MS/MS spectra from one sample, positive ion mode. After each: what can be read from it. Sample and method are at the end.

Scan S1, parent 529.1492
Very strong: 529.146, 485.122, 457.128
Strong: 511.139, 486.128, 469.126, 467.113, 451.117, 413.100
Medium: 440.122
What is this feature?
Precursor loses H2O to 511.139. Formula candidates: C22H29N2O11S+, score 0.11. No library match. Elutes at 329 s.

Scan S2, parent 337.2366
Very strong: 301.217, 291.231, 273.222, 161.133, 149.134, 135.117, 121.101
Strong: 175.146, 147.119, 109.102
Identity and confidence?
Ion formula probably C18H34NaO4+. This spectrum alone may not be enough to confirm it. (p = 0.56). Elutes at 333 s.
Peak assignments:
  109.102 C8H13+
  121.101 C9H13+
  135.117 C10H15+
  149.134 C11H17+
  161.133 C12H17+
  291.231 C17H32NaO2+ (loss of CH2O2)

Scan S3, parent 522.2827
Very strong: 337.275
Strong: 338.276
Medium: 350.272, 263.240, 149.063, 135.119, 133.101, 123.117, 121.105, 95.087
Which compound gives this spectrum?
Ion formula probably C24H45NO9P+. (p = 0.80). Elutes at 336 s.
Peak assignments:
  123.117 C9H15+
  133.101 C10H13+
  337.275 C21H37O3+

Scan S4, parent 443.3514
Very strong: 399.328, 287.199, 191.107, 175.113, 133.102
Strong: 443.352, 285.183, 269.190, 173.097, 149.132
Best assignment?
The ion is C29H47O3+. Elutes at 340 s.

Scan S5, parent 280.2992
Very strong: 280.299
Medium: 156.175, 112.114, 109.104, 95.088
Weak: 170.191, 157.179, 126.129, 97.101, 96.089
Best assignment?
The ion is C19H38N+. Elutes at 344 s.

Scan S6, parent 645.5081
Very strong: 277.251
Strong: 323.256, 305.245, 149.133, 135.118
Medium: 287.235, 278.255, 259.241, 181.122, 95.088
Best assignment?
Ion formula probably C40H69O6+. This ion alone may not settle the call. Elutes at 346 s.

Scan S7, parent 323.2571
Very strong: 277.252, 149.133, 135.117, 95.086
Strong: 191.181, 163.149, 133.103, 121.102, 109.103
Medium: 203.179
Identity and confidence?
[M+H]+ of C20H34O3, probably Imbricatolic Acid, C=C1CCC2C(C)(C(=O)O)CCCC2(C)C1CCC(C)CCO. Likely class: Prenol lipids. (p = 0.78). Elutes at 347 s.
Ranked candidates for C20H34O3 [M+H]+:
  78% Imbricatolic Acid, C=C1CCC2C(C)(C(=O)O)CCCC2(C)C1CCC(C)CCO
  4% CC1=CCC2C(C)(C)CCCC2(C(=O)O)C1CCC(C)CCO
  18% other
Peak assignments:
  95.086 C7H11+
  121.102 C9H13+
  135.117 C10H15+
  149.133 C11H17+
  163.149 C12H19+
  277.252 C19H33O+ (loss of CH2O2)

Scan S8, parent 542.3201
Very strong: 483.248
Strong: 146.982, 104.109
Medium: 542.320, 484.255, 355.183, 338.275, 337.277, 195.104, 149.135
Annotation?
Ion formula probably C26H50NNaO7P+. Likely class: Glycerophospholipids. (p = 0.70). Elutes at 350 s.
Peak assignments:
  146.982 C2H5NaO4P+
  337.277 C24H35N+•
  483.248 C23H41NaO7P+ (loss of C3H9N)
  542.320 C26H50NNaO7P+ precursor

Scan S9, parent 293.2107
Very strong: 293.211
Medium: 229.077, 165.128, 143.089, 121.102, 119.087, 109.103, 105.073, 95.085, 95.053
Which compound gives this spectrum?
The ion is C18H29O3+. Elutes at 351 s.

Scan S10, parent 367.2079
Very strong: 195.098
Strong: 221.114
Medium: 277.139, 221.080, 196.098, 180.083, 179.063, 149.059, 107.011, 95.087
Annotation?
The ion is C18H32NaO6+. This scan alone may not settle the call. Elutes at 352 s.

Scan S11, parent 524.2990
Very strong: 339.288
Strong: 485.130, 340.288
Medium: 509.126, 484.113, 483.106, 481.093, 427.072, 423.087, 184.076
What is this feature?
Ion formula probably C24H47NO9P+. Elutes at 356 s.

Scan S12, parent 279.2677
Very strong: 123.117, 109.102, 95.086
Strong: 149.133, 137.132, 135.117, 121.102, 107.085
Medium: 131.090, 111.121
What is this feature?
C19H35O+; most likely C19H34O as [M+H]+. No structure assigned. (p = 0.87). Elutes at 359 s.
Ranked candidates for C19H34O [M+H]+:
  7% C=C1CCC2C(C)(C)CCCC2(C)C1CCC(C)CO
  3% 2,6,10,14-tetramethylpentadeca-5,9,13-trien-1-ol, CC(C)=CCCC(C)=CCCC(C)=CCCC(C)CO
  90% other
Peak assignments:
  95.086 C7H11+
  109.102 C8H13+
  121.102 C9H13+
  123.117 C9H15+
  135.117 C10H15+
  137.132 C10H17+
  149.133 C11H17+

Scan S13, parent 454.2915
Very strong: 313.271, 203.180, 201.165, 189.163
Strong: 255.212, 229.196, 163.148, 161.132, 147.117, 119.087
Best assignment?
C21H45NO7P+; most likely C21H44NO7P as [M+H]+. No structure assigned. Likely class: Glycerophospholipids. (p = 0.82). Elutes at 360 s.
Peak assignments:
  147.117 C11H15+
  161.132 C12H17+
  163.148 C12H19+
  189.163 C14H21+
  201.165 C15H21+
  203.180 C15H23+
  229.196 C17H25+
  255.212 C19H27+

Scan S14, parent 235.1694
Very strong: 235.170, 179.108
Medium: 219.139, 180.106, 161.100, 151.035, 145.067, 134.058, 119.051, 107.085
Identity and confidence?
Ion formula probably C15H23O2+. This spectrum alone may not be enough to confirm it. (p = 0.66). Elutes at 364 s.
Ranked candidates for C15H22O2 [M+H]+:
  45% 3,5-Ditert-butyl-4-hydroxybenzaldehyde, CC(C)(C)c1cc(C=O)cc(C(C)(C)C)c1O
  10% 3,5-Di-tert-butylsalicylaldehyde, CC(C)(C)c1cc(C=O)c(O)c(C(C)(C)C)c1
  3% 3,5-Di-tert-butylbenzoic acid, CC(C)(C)c1cc(C(=O)O)cc(C(C)(C)C)c1
  42% other
Peak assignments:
  107.085 C8H11+
  179.108 C11H15O2+ (loss of C4H8)
  219.139 C14H19O2+ (loss of CH4)
  235.170 C15H23O2+ precursor

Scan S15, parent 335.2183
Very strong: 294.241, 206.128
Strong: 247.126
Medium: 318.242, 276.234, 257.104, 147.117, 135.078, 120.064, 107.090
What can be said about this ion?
Ion formula probably C18H32NaO4+. This scan alone may not settle the call. Some main peaks are unassigned, so the spectrum may be mixed. Elutes at 367 s.

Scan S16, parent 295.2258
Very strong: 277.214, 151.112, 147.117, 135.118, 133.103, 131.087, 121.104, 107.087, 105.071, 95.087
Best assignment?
Ion formula probably C18H31O3+. This ion alone may not settle the call. Elutes at 367 s.

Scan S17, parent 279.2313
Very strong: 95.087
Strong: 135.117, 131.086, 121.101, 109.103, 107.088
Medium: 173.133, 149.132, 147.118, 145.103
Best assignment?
The ion is C18H31O2+. This scan alone may not settle the call. Elutes at 369 s.

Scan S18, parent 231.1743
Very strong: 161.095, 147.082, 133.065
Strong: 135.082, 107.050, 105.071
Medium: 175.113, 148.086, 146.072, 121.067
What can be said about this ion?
Ion formula probably C16H23O+. Elutes at 374 s.

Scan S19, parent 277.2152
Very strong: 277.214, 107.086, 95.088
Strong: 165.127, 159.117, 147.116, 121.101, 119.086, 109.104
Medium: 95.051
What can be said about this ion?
Small ions: 159.117 C12H15+, 147.116 C11H15+, 121.101 C9H13+, 119.086 C9H11+, 107.086 C8H11+. No formula scored well. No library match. Elutes at 377 s.

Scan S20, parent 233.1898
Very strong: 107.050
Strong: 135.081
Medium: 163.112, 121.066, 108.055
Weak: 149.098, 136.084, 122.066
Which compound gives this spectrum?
Ion formula probably C16H25O+. This spectrum alone may not be enough to confirm it. Elutes at 377 s.

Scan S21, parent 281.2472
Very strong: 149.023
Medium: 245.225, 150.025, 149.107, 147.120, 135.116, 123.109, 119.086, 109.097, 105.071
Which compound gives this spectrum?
Ion formula probably C18H33O2+. Some main peaks are unassigned, so the spectrum may be mixed. Elutes at 384 s.

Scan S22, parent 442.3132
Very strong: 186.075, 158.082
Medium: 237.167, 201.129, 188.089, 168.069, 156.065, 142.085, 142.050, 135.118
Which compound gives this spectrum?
Ion formula probably C24H44NO6+. This scan alone may not settle the call. Elutes at 384 s.

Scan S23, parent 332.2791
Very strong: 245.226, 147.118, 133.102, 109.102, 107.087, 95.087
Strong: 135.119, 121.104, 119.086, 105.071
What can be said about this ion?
Ion formula probably C18H38NO4+. Elutes at 387 s.

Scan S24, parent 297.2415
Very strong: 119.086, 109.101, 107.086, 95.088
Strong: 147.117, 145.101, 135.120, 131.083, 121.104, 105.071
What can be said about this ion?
The ion is C18H33O3+. (p = 0.99). Elutes at 389 s.
Peak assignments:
  105.071 C8H9+
  107.086 C8H11+
  109.101 C8H13+
  119.086 C9H11+
  145.101 C11H13+
  147.117 C11H15+

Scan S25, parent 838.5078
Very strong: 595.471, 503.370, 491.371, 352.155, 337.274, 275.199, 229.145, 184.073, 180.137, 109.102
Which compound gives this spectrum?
Small ions: 109.102 C8H13+. No formula scored well. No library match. Elutes at 392 s.

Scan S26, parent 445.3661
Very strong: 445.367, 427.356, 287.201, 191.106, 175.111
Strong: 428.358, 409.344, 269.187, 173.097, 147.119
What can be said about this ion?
C29H49O3+; most likely C29H48O3 as [M+H]+. No structure assigned. Likely class: Steroids and steroid derivatives. (p = 0.84). Elutes at 396 s.
Peak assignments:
  173.097 C12H13O+
  175.111 C12H15O+
  191.106 C12H15O2+
  287.201 C19H27O2+
  427.356 C29H47O2+ (loss of H2O)
  445.367 C29H49O3+ precursor

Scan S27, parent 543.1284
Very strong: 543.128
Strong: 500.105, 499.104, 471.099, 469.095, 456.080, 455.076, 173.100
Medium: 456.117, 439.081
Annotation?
Ion formula probably C30H23O10+. Elutes at 396 s.

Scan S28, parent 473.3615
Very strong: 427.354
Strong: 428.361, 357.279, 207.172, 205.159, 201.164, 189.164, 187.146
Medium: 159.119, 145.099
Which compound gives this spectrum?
The ion is C30H49O4+. Elutes at 398 s.

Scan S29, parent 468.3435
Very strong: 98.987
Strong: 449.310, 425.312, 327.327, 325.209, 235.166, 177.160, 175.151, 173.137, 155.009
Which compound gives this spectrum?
Ion formula probably C23H51NO6P+. Elutes at 400 s.

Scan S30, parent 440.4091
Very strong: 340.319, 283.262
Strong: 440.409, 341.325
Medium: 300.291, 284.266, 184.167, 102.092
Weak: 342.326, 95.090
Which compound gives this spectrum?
The ion is C27H54NO3+. This scan alone may not settle the call. Elutes at 400 s.

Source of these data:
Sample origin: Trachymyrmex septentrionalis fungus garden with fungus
MS platform: maXis
Method: C18 reverse phase, ESI positive, maXis Q-TOF
Strain: JKS1884
Extract: dichloromethane-methanol 2:1
Material: fungus garden
Study: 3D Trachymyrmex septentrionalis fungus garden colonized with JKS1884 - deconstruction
